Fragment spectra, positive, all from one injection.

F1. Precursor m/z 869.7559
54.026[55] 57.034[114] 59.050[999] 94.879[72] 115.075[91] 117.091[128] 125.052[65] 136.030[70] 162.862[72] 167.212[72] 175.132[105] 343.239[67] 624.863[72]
Best ion formula, uncertain: C54H102NaO6+. Eluted at 9.5 min.
Peak formulas, by exact mass: 57.034 = C3H5O+; 59.050 = C3H7O+; 115.075 = C6H11O2+; 117.091 = C6H13O2+; 175.132 = C9H19O3+

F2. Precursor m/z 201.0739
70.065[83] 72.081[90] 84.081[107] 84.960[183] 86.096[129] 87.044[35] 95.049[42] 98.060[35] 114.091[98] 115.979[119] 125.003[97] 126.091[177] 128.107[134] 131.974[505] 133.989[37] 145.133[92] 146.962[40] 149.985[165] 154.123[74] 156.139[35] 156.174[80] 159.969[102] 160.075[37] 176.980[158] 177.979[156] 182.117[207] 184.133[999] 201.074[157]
Low-mass fragments fit 70.065 C4H8N+. No formula scored well. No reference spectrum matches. Eluted at 5.3 min.

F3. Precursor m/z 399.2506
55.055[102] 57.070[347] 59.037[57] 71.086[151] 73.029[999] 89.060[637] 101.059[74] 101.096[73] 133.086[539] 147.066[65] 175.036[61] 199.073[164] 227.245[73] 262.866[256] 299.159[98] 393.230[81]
[M+H]+ of C18H39O7P, probably Tri(butoxyethyl)phosphate, CCCCOCCOP(=O)(OCCOCCCC)OCCOCCCC. A better scan would help confirm this. Eluted at 7.7 min.
Possible structures for C18H39O7P [M+H]+ (probability): 81% Tri(butoxyethyl)phosphate, CCCCOCCOP(=O)(OCCOCCCC)OCCOCCCC; 19% something else
Peak formulas, by exact mass: 55.055 = C4H7+; 57.070 = C4H9+ from *CCCC; 71.086 = C5H11+; 73.029 = C3H5O2+; 89.060 = C4H9O2+; 101.059 = C5H9O2+; 101.096 = C6H13O+ from *CCOCCCC; 133.086 = C6H13O3+; 147.066 = C6H11O4+; 175.036 = C3H12O6P+; 199.073 = C6H16O5P+

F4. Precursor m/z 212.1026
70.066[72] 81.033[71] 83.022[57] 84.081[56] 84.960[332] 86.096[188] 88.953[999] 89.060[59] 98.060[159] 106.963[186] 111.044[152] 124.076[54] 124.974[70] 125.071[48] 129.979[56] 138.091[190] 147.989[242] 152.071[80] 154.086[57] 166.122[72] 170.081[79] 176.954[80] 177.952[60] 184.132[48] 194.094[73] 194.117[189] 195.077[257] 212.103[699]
Best ion formula, uncertain: C9H14N3O3+. This spectrum alone may not be enough to confirm it. Eluted at 6.3 min.

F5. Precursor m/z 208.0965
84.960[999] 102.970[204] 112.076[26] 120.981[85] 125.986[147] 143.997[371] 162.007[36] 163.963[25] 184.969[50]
Probably not a sample metabolite as such: calcium adduct ion, CaC5H18N3O3+. Eluted at 6.2 min.

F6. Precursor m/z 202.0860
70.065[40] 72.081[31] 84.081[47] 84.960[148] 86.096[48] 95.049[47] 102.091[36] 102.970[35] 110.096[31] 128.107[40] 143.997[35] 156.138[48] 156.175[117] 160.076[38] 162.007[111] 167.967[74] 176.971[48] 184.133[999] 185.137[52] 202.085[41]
Best ion formula, uncertain: C12H12NO2+. This spectrum alone may not be enough to confirm it. Some main peaks are unassigned, so the spectrum may be mixed. Eluted at 4.6 min.

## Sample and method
Mass spectrometer: Q Exactive
Study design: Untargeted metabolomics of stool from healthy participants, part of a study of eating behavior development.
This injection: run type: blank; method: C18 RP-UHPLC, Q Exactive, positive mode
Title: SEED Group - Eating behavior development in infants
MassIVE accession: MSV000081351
